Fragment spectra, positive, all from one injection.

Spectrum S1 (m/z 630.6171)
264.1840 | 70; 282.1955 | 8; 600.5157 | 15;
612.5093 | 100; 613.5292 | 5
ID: Ion formula C42H80NO2+; adduct and structure open. This scan alone may not settle the call. Some main peaks are unassigned, so the spectrum may be mixed. RT 1409 s.

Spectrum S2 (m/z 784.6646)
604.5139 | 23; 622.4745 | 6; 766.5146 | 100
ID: Ion formula C46H90NO8+; adduct and structure open. This scan alone may not settle the call. Some main peaks are unassigned, so the spectrum may be mixed. RT 1410 s.

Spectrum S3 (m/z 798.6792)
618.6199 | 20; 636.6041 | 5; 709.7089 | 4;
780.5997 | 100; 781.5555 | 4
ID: Ion formula probably C47H92NO8+. RT 1439 s.

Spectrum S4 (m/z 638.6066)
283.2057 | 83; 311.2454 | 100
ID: Ion formula probably C40H80NO4+. RT 1445 s.

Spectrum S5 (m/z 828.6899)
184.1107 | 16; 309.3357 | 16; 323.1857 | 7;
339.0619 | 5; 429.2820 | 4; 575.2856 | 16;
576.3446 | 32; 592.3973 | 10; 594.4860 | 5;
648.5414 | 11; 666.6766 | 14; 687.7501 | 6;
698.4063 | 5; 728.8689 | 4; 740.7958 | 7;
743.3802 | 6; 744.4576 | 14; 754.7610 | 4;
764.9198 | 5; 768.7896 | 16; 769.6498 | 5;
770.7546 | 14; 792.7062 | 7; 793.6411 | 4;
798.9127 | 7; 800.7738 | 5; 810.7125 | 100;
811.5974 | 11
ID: Ion formula probably C48H94NO9+. Another ion of the same compound would help confirm this. Some main peaks are unassigned, so the spectrum may be mixed. RT 1451 s.

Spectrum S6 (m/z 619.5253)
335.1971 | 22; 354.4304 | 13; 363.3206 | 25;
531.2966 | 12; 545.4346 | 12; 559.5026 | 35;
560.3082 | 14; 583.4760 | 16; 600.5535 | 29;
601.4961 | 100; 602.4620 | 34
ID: Ion formula probably C37H72NaO5+. Another ion of the same compound would help confirm this. RT 1456 s.

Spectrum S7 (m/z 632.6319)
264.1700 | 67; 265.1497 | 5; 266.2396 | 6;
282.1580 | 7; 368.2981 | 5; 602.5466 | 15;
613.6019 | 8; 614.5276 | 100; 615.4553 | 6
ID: Ion formula C42H82NO2+; adduct and structure open. This scan alone may not settle the call. Some main peaks are unassigned, so the spectrum may be mixed. RT 1468 s.

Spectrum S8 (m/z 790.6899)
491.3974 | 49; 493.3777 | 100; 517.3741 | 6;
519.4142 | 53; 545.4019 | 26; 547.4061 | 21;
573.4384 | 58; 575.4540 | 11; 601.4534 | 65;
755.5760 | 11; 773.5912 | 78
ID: Ion formula probably C49H92NO6+. Some main peaks are unassigned, so the spectrum may be mixed. RT 1561 s.

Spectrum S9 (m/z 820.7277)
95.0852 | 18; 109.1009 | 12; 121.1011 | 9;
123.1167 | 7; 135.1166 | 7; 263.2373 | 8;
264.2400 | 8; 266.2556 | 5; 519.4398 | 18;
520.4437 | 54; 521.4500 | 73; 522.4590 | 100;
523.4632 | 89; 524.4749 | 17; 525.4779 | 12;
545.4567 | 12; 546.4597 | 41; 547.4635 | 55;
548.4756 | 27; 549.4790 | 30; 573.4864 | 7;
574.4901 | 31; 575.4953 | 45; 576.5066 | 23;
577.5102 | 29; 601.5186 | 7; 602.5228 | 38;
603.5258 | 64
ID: Ion formula probably C51H96NO6+. The selected precursor is its M+2 isotope peak. RT 1602 s.

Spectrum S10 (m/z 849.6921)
95.0852 | 1 = C7H11+; 109.1011 | 1 = C8H13+; 121.1010 | 1 = C9H13+;
123.1167 | 1 = C9H15+; 135.1168 | 1 = C10H15+; 211.2051 | 1 = C14H27O+;
263.2377 | 1 = C18H31O+; 303.2291 | 1 = C18H32NaO2+; 545.4564 | 2 = C35H61O4+;
547.4717 | 11 = C35H63O4+; 549.4873 | 3 = C35H65O4+; 567.4380 | 3;
569.4544 | 12; 571.4699 | 5; 573.4886 | 3 = C37H65O4+;
593.4538 | 2 = C37H62NaO4+; 595.4694 | 3; 599.5030 | 7 = C39H67O4+;
601.5217 | 1; 621.4856 | 9 = C39H66NaO4+; 623.5011 | 1;
849.6931 | 100 = C53H94NaO6+ (precursor)
ID: Ion formula probably C53H94NaO6+. RT 1604 s.

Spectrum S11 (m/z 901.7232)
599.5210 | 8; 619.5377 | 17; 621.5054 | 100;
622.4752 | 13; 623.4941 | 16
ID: Ion formula probably C57H98NaO6+. RT 1607 s.

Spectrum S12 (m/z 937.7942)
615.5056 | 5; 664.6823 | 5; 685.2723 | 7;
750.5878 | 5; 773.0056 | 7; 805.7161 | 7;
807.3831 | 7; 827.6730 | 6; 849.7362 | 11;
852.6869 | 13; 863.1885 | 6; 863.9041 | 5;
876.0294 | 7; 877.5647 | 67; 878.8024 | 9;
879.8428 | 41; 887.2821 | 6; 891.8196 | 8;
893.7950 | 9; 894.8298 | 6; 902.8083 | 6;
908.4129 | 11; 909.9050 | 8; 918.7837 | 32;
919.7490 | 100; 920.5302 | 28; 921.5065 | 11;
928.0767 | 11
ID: Ion formula probably C59H105N2O6+. Another ion of the same compound would help confirm this. RT 1610 s.

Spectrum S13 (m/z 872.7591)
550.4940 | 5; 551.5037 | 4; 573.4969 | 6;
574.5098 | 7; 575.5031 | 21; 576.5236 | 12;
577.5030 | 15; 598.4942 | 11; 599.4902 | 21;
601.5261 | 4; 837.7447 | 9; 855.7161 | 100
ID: Ion formula probably C55H100NO6+. The selected precursor is its M+2 isotope peak. RT 1617 s.

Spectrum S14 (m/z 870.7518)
287.1364 | 7; 523.4644 | 5; 549.4152 | 100 = C33H57O6+;
571.3857 | 12; 573.4364 | 11 = C35H59NO5+•; 575.4308 | 14 = C35H59O6+;
577.4677 | 7; 597.4385 | 24; 599.4496 | 10;
601.4365 | 5; 603.4604 | 6 = C37H63O6+; 625.4673 | 8;
835.6742 | 6; 853.6058 | 87
ID: Ion formula probably C55H100NO6+. RT 1623 s.

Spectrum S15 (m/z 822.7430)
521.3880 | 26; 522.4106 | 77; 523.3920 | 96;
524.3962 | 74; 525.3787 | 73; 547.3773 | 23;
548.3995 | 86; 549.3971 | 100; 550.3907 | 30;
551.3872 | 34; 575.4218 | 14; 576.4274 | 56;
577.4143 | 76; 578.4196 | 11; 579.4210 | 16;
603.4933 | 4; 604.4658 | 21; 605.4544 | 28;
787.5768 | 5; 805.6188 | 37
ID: Ion formula probably C51H98NO6+. The selected precursor is its M+2 isotope peak. RT 1627 s.

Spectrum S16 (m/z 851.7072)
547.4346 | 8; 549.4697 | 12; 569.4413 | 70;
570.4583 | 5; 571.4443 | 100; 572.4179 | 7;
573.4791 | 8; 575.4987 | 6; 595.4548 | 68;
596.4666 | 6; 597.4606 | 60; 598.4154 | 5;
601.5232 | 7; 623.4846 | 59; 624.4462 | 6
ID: Ion formula probably C53H96NaO6+. Another ion of the same compound would help confirm this. Some main peaks are unassigned, so the spectrum may be mixed. RT 1630 s.

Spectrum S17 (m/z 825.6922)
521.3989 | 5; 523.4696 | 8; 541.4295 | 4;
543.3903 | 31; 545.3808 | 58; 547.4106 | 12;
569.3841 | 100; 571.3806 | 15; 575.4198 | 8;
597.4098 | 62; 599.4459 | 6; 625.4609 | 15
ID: Ion formula C51H94NaO6+; adduct and structure open. Another ion of the same compound would help confirm this. RT 1630 s.

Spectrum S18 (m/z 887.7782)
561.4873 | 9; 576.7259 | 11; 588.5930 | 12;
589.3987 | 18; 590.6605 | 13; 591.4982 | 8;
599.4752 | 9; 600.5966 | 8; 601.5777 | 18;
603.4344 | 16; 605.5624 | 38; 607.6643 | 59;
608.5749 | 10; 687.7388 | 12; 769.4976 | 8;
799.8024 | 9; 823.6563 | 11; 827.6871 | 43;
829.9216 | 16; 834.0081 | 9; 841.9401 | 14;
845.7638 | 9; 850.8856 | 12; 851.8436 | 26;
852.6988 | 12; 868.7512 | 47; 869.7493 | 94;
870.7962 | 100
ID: Ion formula probably C55H103N2O6+. Another ion of the same compound would help confirm this. RT 1630 s.

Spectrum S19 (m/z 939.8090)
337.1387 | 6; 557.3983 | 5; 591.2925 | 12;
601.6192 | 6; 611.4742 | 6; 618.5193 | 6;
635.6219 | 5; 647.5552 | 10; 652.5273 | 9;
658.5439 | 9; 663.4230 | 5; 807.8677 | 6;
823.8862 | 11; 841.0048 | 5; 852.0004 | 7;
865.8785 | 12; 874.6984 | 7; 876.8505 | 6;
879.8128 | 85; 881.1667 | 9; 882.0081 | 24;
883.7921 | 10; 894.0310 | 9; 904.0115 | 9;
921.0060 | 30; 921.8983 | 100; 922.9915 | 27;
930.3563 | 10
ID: Ion formula probably C59H107N2O6+. Another ion of the same compound would help confirm this. RT 1637 s.

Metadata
Organism or sample type: Homo sapiens
Mass spectrometer: LTQ Velos ETD
Preparation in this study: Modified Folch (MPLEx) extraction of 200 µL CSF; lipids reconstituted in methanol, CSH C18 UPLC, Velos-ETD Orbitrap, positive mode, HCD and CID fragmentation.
Sample: material: cerebrospinal fluid; clinical group: undiagnosed disease patient or family member; method: lipidomics LC-MS/MS positive mode
Project: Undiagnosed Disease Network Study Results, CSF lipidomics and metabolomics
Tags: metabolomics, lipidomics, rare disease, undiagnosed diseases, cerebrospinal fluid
